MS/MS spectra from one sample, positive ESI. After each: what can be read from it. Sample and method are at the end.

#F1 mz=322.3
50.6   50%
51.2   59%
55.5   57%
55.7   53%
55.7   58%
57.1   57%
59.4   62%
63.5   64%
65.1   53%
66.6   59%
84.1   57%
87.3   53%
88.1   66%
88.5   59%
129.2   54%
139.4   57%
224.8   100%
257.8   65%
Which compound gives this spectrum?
Ion formula C17H40NO4+; adduct and structure open. A better scan would help confirm this. Eluted at 24.5 min. Energy setting: 30.

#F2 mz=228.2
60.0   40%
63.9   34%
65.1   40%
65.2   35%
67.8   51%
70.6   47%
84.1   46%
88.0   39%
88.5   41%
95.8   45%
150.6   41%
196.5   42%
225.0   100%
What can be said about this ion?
Ion formula C13H26NO2+; adduct and structure open. A better scan would help confirm this. Eluted at 24.5 min. Energy setting: 30.

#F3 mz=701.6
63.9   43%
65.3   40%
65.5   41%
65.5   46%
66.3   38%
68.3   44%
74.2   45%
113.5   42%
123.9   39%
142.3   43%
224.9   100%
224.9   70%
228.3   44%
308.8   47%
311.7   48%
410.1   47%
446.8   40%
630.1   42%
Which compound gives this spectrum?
Ion formula C42H82N2NaO4+; adduct and structure open. This ion alone may not settle the call. Eluted at 24.5 min. Energy setting: 30.

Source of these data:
Mass spectrometer: Thermo Q Exactive HF-X Orbitrap
This injection: method: reversed phase C30, polarity switching; run type: pooled QC; chromatography: Reversed phase; Thermo Accucore C30 (150 x 2.1 mm, 2.6 µm); material: Blood (plasma); sec fraction: QC Pool
Study: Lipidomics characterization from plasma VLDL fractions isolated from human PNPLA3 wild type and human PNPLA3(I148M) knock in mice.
